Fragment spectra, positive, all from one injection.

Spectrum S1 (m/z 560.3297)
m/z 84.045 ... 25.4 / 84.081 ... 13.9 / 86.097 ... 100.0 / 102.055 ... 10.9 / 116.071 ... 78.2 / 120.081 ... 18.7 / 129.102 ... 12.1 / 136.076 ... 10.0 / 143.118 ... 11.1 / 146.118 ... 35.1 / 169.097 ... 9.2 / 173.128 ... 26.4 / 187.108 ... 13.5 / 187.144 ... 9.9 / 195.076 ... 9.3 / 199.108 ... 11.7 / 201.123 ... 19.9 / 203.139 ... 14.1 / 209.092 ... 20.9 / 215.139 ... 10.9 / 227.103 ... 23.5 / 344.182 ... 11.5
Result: Fragments with one fitting formula: 173.128 C8H17N2O2+, 169.097 C8H13N2O2+, 146.118 C7H16NO2+, 143.118 C7H15N2O+, 136.076 C8H10NO+, 116.071 C5H10NO2+, 102.055 C4H8NO2+. RT = 5.4 min

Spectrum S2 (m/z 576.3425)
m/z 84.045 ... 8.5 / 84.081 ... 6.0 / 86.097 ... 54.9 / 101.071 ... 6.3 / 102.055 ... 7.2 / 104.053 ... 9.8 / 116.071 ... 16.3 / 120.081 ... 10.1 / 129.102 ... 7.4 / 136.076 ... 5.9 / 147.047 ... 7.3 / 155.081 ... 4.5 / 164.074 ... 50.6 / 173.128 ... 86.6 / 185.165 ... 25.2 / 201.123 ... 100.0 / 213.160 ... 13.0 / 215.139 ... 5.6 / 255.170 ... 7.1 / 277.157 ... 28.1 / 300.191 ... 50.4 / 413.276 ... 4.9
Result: Fragments with one fitting formula: 173.128 C8H17N2O2+, 136.076 C8H10NO+, 116.071 C5H10NO2+, 102.055 C4H8NO2+, 101.071 C4H9N2O+, 86.097 C5H12N+. Commonly read as 86.097 (leucine or isoleucine immonium), though other structures fit. RT = 5.4 min

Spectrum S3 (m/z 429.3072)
m/z 84.045 ... 2.9 / 84.081 ... 6.1 (C5H10N+) / 86.097 ... 100.0 (C5H12N+) / 102.055 ... 3.3 / 114.128 ... 2.3 / 116.071 ... 3.3 / 120.081 ... 7.7 / 129.102 ... 9.1 / 143.118 ... 9.0 (C7H15N2O+) / 146.118 ... 47.0 (C7H16NO2+) / 157.133 ... 19.2 (C8H17N2O+) / 171.113 ... 10.2 (C8H15N2O2+) / 185.129 ... 22.7 (C9H17N2O2+) / 185.165 ... 27.3 (C10H21N2O+) / 199.180 ... 5.3 (C11H23N2O+) / 213.160 ... 22.0 (C11H21N2O2+) / 217.155 ... 21.2 (C10H21N2O3+) / 239.175 ... 6.0 (C13H23N2O2+) / 245.186 ... 9.3 (C12H25N2O3+) / 249.123 ... 3.7 / 259.201 ... 6.0 (C13H27N2O3+) / 284.197 ... 10.7 (C14H26N3O3+)
Result: Likely formula C21H40N4O5 ([M+H]+, ion C21H41N4O5+). RT = 5.4 min

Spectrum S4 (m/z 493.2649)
m/z 84.045 ... 18.8 (C4H6NO+) / 84.081 ... 10.0 (C5H10N+) / 86.097 ... 70.1 (C5H12N+) / 116.071 ... 38.0 (C5H10NO2+) / 120.081 ... 100.0 / 129.102 ... 8.8 / 136.076 ... 19.7 (C8H10NO+) / 143.118 ... 8.2 (C7H15N2O+) / 144.066 ... 10.0 (C6H10NO3+) / 146.118 ... 26.3 (C7H16NO2+) / 176.092 ... 17.3 (C7H14NO4+) / 180.102 ... 14.9 (C10H14NO2+) / 185.165 ... 7.8 (C10H21N2O+) / 186.091 ... 9.3 (C12H12NO+) / 187.108 ... 8.9 (C8H15N2O3+) / 187.144 ... 8.5 (C9H19N2O2+) / 215.139 ... 19.3 (C10H19N2O3+) / 217.097 ... 14.1 (C12H13N2O2+) / 217.155 ... 8.6 (C10H21N2O3+) / 261.123 ... 8.1 (C14H17N2O3+) / 263.139 ... 13.1 (C14H19N2O3+) / 277.118 ... 10.1 (C14H17N2O4+)
Result: Tentative composition C24H37N4O7+. RT = 5.4 min

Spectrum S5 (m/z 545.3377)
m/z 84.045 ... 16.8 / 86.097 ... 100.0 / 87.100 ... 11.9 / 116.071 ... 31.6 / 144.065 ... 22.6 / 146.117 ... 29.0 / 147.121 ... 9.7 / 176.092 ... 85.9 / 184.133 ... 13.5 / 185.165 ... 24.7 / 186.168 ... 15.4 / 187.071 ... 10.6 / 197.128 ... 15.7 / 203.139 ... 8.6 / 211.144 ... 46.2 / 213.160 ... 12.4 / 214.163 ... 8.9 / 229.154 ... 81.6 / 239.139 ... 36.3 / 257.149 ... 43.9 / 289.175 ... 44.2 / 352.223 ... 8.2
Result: Candidate ion formulas, none certain: C34H45N2O4+ 0.23. Fragments with one fitting formula: 146.117 C7H16NO2+, 144.065 C6H10NO3+, 116.071 C5H10NO2+, 86.097 C5H12N+, 84.045 C4H6NO+. Commonly read as 86.097 (leucine or isoleucine immonium), 84.045 (glutamate or glutamine fragment), though other structures fit. RT = 5.4 min

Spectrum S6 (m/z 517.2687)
m/z 84.045 ... 26.6 (C4H6NO+) / 86.097 ... 48.2 (C5H12N+) / 98.060 ... 16.9 (C5H8NO+) / 104.053 ... 96.9 (C4H10NS+) / 116.071 ... 68.2 (C5H10NO2+) / 146.117 ... 26.5 (C7H16NO2+) / 181.097 ... 26.4 (C9H13N2O2+) / 183.113 ... 11.6 (C9H15N2O2+) / 195.113 ... 10.4 (C10H15N2O2+) / 197.128 ... 19.7 (C10H17N2O2+) / 201.106 ... 36.6 (C9H17N2OS+) / 211.144 ... 19.5 (C11H19N2O2+) / 213.123 ... 100.0 (C10H17N2O3+) / 215.139 ... 12.9 (C10H19N2O3+) / 229.100 ... 20.9 (C10H17N2O2S+) / 241.118 ... 71.9 (C11H17N2O4+) / 257.149 ... 21.5 (C12H21N2O4+) / 271.165 ... 83.8 (C13H23N2O4+) / 289.175 ... 11.1 (C13H25N2O5+) / 372.158 ... 49.9 (C16H26N3O5S+) / 386.228 ... 44.0 (C18H32N3O6+) / 517.269 ... 35.0 (precursor)
Result: Tentative composition C23H41N4O7S+. RT = 5.4 min

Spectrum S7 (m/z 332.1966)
m/z 86.097 ... 6.6 (C5H12N+) / 88.040 ... 12.9 (C3H6NO2+) / 120.081 ... 2.5 / 130.065 ... 4.4 (C9H8N+) / 132.081 ... 26.9 (C9H10N+) / 141.102 ... 2.0 / 144.081 ... 37.8 (C10H10N+) / 144.101 ... 12.0 (C7H14NO2+) / 146.117 ... 4.5 (C7H16NO2+) / 159.092 ... 100.0 (C10H11N2+) / 160.076 ... 2.0 / 170.060 ... 34.3 (C11H8NO+) / 255.149 ... 3.6 / 315.170 ... 43.7 (C18H23N2O3+ loss of NH3)
Result: Likely COC(=O)C(CC(C)C)NC(=O)C(N)Cc1c[nH]c2ccccc12 or a close isomer (C18H25N3O3, [M+H]+). Likely class: Carboxylic acids and derivatives. RT = 5.4 min.
Structure candidates for C18H25N3O3 [M+H]+, most likely first: COC(=O)C(CC(C)C)NC(=O)C(N)Cc1c[nH]c2ccccc12, p=0.74; something else, p=0.26

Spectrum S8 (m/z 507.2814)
m/z 84.045 ... 13.2 (C4H6NO+) / 86.097 ... 66.8 (C5H12N+) / 102.055 ... 15.5 (C4H8NO2+) / 104.053 ... 27.1 / 116.071 ... 37.1 (C5H10NO2+) / 120.081 ... 100.0 / 132.102 ... 22.9 (C6H14NO2+) / 146.118 ... 13.1 (C7H16NO2+) / 164.074 ... 70.4 / 172.115 ... 33.2 / 180.102 ... 12.5 (C10H14NO2+) / 186.091 ... 11.3 (C12H12NO+) / 201.123 ... 31.5 (C9H17N2O3+) / 217.099 ... 11.5 / 217.137 ... 95.6 / 219.149 ... 42.7 (C13H19N2O+) / 229.118 ... 17.3 (C10H17N2O4+) / 245.131 ... 52.1 / 247.144 ... 23.8 (C14H19N2O2+) / 261.144 ... 36.2 (C11H21N2O5+) / 263.141 ... 54.0 (C17H17N3+•) / 305.149 ... 10.9 (C16H21N2O4+)
Result: Likely formula C25H38N4O7 ([M+H]+, ion C25H39N4O7+). This scan alone may not settle the call. RT = 5.5 min

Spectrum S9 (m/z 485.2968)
m/z 84.045 ... 9.9 (C4H6NO+) / 84.081 ... 7.3 (C5H10N+) / 86.097 ... 89.1 (C5H12N+) / 102.055 ... 13.8 (C4H8NO2+) / 116.071 ... 10.8 (C5H10NO2+) / 120.081 ... 19.7 / 129.102 ... 7.3 / 130.086 ... 52.2 (C6H12NO2+) / 146.118 ... 39.1 (C7H16NO2+) / 167.081 ... 8.5 (C8H11N2O2+) / 170.117 ... 11.0 (C9H16NO2+) / 183.113 ... 21.0 (C9H15N2O2+) / 183.149 ... 71.4 (C10H19N2O+) / 199.108 ... 12.9 (C9H15N2O3+) / 211.144 ... 36.9 (C11H19N2O2+) / 215.139 ... 91.8 (C10H19N2O3+) / 227.103 ... 23.9 (C10H15N2O4+) / 243.135 ... 46.2 (C11H19N2O4+) / 243.171 ... 100.0 (C12H23N2O3+) / 275.160 ... 24.9 (C12H23N2O5+) / 340.187 ... 20.7 (C16H26N3O5+) / 485.302 ... 10.5 (precursor)
Result: Likely formula C23H40N4O7 ([M+H]+, ion C23H41N4O7+). RT = 5.5 min

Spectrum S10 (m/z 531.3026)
m/z 84.045 ... 19.5 (C4H6NO+) / 86.097 ... 100.0 (C5H12N+) / 102.055 ... 18.1 (C4H8NO2+) / 116.071 ... 55.5 (C5H10NO2+) / 120.081 ... 8.0 / 146.117 ... 45.7 (C7H16NO2+) / 152.107 ... 15.9 (C9H14NO+) / 183.113 ... 8.1 (C9H15N2O2+) / 184.133 ... 10.5 (C10H18NO2+) / 197.128 ... 26.6 (C10H17N2O2+) / 201.123 ... 9.1 (C9H17N2O3+) / 213.087 ... 7.0 (C9H13N2O4+) / 215.139 ... 46.5 (C10H19N2O3+) / 226.107 ... 8.6 (C11H16NO4+) / 227.102 ... 9.0 (C10H15N2O4+) / 229.155 ... 77.6 (C11H21N2O3+) / 243.134 ... 24.6 (C11H19N2O4+) / 255.097 ... 7.3 (C11H15N2O5+) / 257.149 ... 49.3 (C12H21N2O4+) / 271.165 ... 7.5 (C13H23N2O4+) / 275.160 ... 46.6 (C12H23N2O5+) / 386.192 ... 10.3 (C17H28N3O7+)
Result: Tentative composition C24H43N4O9+. This scan alone may not settle the call. RT = 5.5 min

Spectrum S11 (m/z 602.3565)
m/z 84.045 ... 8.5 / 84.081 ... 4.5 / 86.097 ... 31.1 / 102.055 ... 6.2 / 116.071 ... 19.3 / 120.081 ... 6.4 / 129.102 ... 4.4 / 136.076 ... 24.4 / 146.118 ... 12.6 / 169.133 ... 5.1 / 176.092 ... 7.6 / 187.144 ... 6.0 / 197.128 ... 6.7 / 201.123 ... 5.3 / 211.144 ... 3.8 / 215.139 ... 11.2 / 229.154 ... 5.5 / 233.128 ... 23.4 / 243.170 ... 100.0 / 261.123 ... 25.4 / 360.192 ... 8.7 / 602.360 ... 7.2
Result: Fragments with one fitting formula: 169.133 C9H17N2O+, 146.118 C7H16NO2+, 136.076 C8H10NO+, 116.071 C5H10NO2+, 102.055 C4H8NO2+. Commonly read as 136.076 (tyrosine immonium), though other structures fit. RT = 5.5 min

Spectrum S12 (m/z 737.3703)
m/z 84.045 ... 17.4 (C4H6NO+) / 86.097 ... 41.5 (C5H12N+) / 102.055 ... 13.3 (C4H8NO2+) / 116.071 ... 58.5 (C5H10NO2+) / 120.081 ... 12.6 / 136.076 ... 65.5 (C8H10NO+) / 143.118 ... 12.9 (C7H15N2O+) / 146.118 ... 29.2 (C7H16NO2+) / 170.117 ... 10.3 (C9H16NO2+) / 183.113 ... 26.5 (C9H15N2O2+) / 187.071 ... 11.8 (C7H11N2O4+) / 203.139 ... 22.2 (C9H19N2O3+) / 215.139 ... 100.0 (C10H19N2O3+) / 233.092 ... 44.0 (C12H13N2O3+) / 243.134 ... 88.2 (C11H19N2O4+) / 261.123 ... 9.1 (C14H17N2O3+) / 265.118 ... 32.5 (C13H17N2O4+) / 279.134 ... 9.5 (C14H19N2O4+) / 293.113 ... 30.0 (C14H17N2O5+) / 350.134 ... 9.3 (C16H20N3O6+) / 406.197 ... 10.2 (C20H28N3O6+) / 477.234 ... 8.3
Result: Tentative composition C34H53N6O12+. RT = 5.6 min

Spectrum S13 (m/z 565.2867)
m/z 84.045 ... 20.7 (C4H6NO+) / 86.097 ... 100.0 (C5H12N+) / 102.055 ... 19.3 (C4H8NO2+) / 116.071 ... 37.1 (C5H10NO2+) / 120.081 ... 71.9 / 129.102 ... 9.3 / 130.065 ... 10.7 (C9H8N+) / 136.076 ... 15.4 (C8H10NO+) / 144.066 ... 22.6 (C6H10NO3+) / 162.076 ... 32.1 (C6H12NO4+) / 176.092 ... 73.8 (C7H14NO4+) / 211.144 ... 13.8 (C11H19N2O2+) / 217.097 ... 26.4 (C12H13N2O2+) / 229.155 ... 28.9 (C11H21N2O3+) / 245.129 ... 14.4 (C14H17N2O2+) / 249.123 ... 86.3 (C13H17N2O3+) / 257.149 ... 15.5 (C12H21N2O4+) / 263.139 ... 20.6 (C14H19N2O3+) / 273.124 ... 9.7 (C15H17N2O3+) / 277.118 ... 53.9 (C14H17N2O4+) / 289.176 ... 29.2 (C13H25N2O5+) / 291.134 ... 11.2 (C15H19N2O4+)
Result: Likely formula C27H40N4O9 ([M+H]+, ion C27H41N4O9+). RT = 5.6 min

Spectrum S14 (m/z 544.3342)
m/z 84.045 ... 11.5 (C4H6NO+) / 84.081 ... 4.4 (C5H10N+) / 86.097 ... 67.6 (C5H12N+) / 102.055 ... 9.9 (C4H8NO2+) / 116.071 ... 40.5 (C5H10NO2+) / 120.081 ... 6.0 / 129.102 ... 19.9 / 146.117 ... 46.5 (C7H16NO2+) / 155.081 ... 4.9 (C7H11N2O2+) / 157.097 ... 5.2 (C7H13N2O2+) / 170.117 ... 12.5 (C9H16NO2+) / 187.108 ... 9.3 (C8H15N2O3+) / 187.144 ... 6.2 (C9H19N2O2+) / 197.092 ... 7.3 (C9H13N2O3+) / 215.107 ... 12.0 (C14H15O2+) / 215.139 ... 100.0 (C10H19N2O3+) / 243.134 ... 45.5 (C11H19N2O4+) / 277.154 ... 7.0 (C15H21N2O3+) / 286.139 ... 14.9 (C12H20N3O5+) / 300.155 ... 44.3 (C13H22N3O5+) / 371.229 ... 11.5 (C17H31N4O5+) / 399.223 ... 8.2 (C18H31N4O6+)
Result: Tentative composition C25H46N5O8+. RT = 5.6 min

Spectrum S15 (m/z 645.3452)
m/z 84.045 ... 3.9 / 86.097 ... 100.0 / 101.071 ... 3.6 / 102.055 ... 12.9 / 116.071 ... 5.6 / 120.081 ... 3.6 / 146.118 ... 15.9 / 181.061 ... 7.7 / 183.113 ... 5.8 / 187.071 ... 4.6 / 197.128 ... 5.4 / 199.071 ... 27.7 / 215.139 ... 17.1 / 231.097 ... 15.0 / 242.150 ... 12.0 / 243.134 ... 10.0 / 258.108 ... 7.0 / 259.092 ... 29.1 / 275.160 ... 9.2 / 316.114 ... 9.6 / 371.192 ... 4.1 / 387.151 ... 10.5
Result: Fragments with one fitting formula: 146.118 C7H16NO2+, 116.071 C5H10NO2+, 102.055 C4H8NO2+, 86.097 C5H12N+. Commonly read as 86.097 (leucine or isoleucine immonium), though other structures fit. RT = 5.6 min

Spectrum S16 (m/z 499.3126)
m/z 84.045 ... 18.5 (C4H6NO+) / 86.097 ... 87.3 (C5H12N+) / 98.060 ... 13.0 (C5H8NO+) / 116.071 ... 41.1 (C5H10NO2+) / 120.081 ... 10.7 / 130.086 ... 84.0 (C6H12NO2+) / 146.118 ... 22.2 (C7H16NO2+) / 183.149 ... 69.8 (C10H19N2O+) / 195.113 ... 10.3 (C10H15N2O2+) / 197.128 ... 27.7 (C10H17N2O2+) / 211.144 ... 61.5 (C11H19N2O2+) / 213.123 ... 27.8 (C10H17N2O3+) / 229.155 ... 69.7 (C11H21N2O3+) / 239.139 ... 9.4 (C12H19N2O3+) / 241.118 ... 21.7 (C11H17N2O4+) / 243.170 ... 100.0 (C12H23N2O3+) / 257.149 ... 74.2 (C12H21N2O4+) / 271.165 ... 67.4 (C13H23N2O4+) / 289.176 ... 12.0 (C13H25N2O5+) / 354.202 ... 20.4 (C17H28N3O5+) / 386.228 ... 11.6 (C18H32N3O6+) / 499.315 ... 26.5 (precursor)
Result: Tentative composition C24H43N4O7+. RT = 5.6 min

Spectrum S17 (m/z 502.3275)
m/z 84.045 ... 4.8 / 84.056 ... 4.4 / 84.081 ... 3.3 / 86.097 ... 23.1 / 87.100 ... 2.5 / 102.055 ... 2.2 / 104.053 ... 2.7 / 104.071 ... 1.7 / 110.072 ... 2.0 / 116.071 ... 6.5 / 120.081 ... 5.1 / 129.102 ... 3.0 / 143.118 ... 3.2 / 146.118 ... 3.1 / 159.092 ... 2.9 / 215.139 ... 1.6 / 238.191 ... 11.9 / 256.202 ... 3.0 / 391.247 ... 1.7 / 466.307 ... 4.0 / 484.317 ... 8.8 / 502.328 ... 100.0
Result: Neutral losses: H2O to 484.317, 2 H2O to 466.307. Fragments with one fitting formula: 159.092 C10H11N2+, 146.118 C7H16NO2+, 143.118 C7H15N2O+, 116.071 C5H10NO2+, 110.072 C5H8N3+, 104.071 C4H10NO2+, 102.055 C4H8NO2+. RT = 5.6 min

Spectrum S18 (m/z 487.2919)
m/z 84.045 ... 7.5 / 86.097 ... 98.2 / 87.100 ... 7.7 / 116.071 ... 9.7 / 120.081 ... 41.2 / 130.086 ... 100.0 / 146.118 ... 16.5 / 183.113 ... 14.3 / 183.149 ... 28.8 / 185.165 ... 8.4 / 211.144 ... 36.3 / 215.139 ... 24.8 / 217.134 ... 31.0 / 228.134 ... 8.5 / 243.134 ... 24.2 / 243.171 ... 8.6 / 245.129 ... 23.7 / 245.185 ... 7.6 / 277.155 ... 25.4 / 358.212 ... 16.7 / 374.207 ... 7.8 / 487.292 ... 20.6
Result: Fragments with one fitting formula: 146.118 C7H16NO2+, 130.086 C6H12NO2+, 116.071 C5H10NO2+. RT = 5.7 min

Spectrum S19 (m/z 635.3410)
m/z 84.045 ... 18.9 (C4H6NO+) / 84.081 ... 13.2 (C5H10N+) / 86.097 ... 100.0 (C5H12N+) / 87.056 ... 58.1 (C3H7N2O+) / 102.055 ... 24.4 (C4H8NO2+) / 116.071 ... 28.6 (C5H10NO2+) / 120.081 ... 33.0 / 129.102 ... 13.6 / 136.076 ... 13.3 (C8H10NO+) / 169.097 ... 52.0 (C8H13N2O2+) / 180.102 ... 16.5 (C10H14NO2+) / 183.113 ... 16.3 (C9H15N2O2+) / 185.165 ... 9.2 (C10H21N2O+) / 200.139 ... 49.5 (C9H18N3O2+) / 201.123 ... 47.8 (C9H17N2O3+) / 215.139 ... 10.8 (C10H19N2O3+) / 228.134 ... 15.7 (C10H18N3O3+) / 229.118 ... 89.0 (C10H17N2O4+) / 244.093 ... 31.9 (C9H14N3O5+) / 343.161 ... 75.8 (C14H23N4O6+) / 428.251 ... 25.4 (C19H34N5O6+) / 456.246 ... 11.7 (C20H34N5O7+)
Result: Tentative composition C30H47N6O9+. This scan alone may not settle the call. RT = 5.7 min

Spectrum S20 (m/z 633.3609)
m/z 84.045 ... 5.5 (C4H6NO+) / 86.097 ... 100.0 (C5H12N+) / 116.071 ... 8.8 (C5H10NO2+) / 120.081 ... 36.5 / 132.102 ... 19.4 (C6H14NO2+) / 157.097 ... 51.5 (C7H13N2O2+) / 173.128 ... 4.5 (C8H17N2O2+) / 177.102 ... 13.0 (C10H13N2O+) / 183.149 ... 24.5 (C10H19N2O+) / 185.092 ... 32.2 (C8H13N2O3+) / 205.097 ... 5.8 (C11H13N2O2+) / 211.144 ... 8.8 (C11H19N2O2+) / 252.171 ... 5.5 (C13H22N3O2+) / 268.165 ... 7.0 (C13H22N3O3+) / 279.170 ... 6.6 (C15H23N2O3+) / 280.165 ... 24.6 (C14H22N3O3+) / 298.176 ... 14.1 (C14H24N3O4+) / 355.197 ... 18.3 (C16H27N4O5+) / 474.271 ... 12.2 (C24H36N5O5+) / 484.255 ... 4.3 (C25H34N5O5+) / 502.266 ... 12.3 (C25H36N5O6+) / 633.361 ... 16.7 (precursor)
Result: Likely formula C31H48N6O8 ([M+H]+, ion C31H49N6O8+). This scan alone may not settle the call. RT = 5.7 min

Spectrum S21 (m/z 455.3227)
m/z 86.097 ... 75.9 (C5H12N+) / 98.060 ... 3.9 / 116.071 ... 2.6 / 120.081 ... 9.4 / 126.055 ... 2.4 / 132.102 ... 3.3 / 146.118 ... 34.8 (C7H16NO2+) / 169.133 ... 100.0 (C9H17N2O+) / 180.102 ... 3.6 / 183.149 ... 76.2 (C10H19N2O+) / 185.165 ... 7.4 (C10H21N2O+) / 197.128 ... 97.9 (C10H17N2O2+) / 199.180 ... 3.6 / 211.144 ... 59.9 (C11H19N2O2+) / 213.160 ... 4.1 (C11H21N2O2+) / 245.186 ... 12.0 (C12H25N2O3+) / 259.201 ... 35.9 (C13H27N2O3+) / 310.212 ... 27.7 (C16H28N3O3+) / 324.228 ... 4.8 (C17H30N3O3+) / 342.239 ... 2.8 / 356.254 ... 15.4 (C18H34N3O4+ loss of C5H9NO) / 455.323 ... 25.3 (precursor)
Result: Likely formula C23H42N4O5 ([M+H]+, ion C23H43N4O5+). RT = 5.7 min

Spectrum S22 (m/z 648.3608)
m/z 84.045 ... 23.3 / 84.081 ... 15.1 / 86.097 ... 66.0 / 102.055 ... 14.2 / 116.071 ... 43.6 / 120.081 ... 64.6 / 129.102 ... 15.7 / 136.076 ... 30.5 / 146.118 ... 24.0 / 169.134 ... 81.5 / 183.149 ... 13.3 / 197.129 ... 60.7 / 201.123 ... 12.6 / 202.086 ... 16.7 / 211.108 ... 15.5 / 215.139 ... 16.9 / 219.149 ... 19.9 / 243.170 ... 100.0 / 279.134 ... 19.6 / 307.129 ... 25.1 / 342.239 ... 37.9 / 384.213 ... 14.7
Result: Fragments with one fitting formula: 169.134 C9H17N2O+, 146.118 C7H16NO2+, 136.076 C8H10NO+, 116.071 C5H10NO2+, 102.055 C4H8NO2+. Commonly read as 136.076 (tyrosine immonium), though other structures fit. RT = 5.7 min

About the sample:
Organism listed for the study: Lingulodinium
MS platform: Q Exactive
Material: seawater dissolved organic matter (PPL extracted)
Setting: coastal pier, red tide bloom
Method: positive mode
Dataset: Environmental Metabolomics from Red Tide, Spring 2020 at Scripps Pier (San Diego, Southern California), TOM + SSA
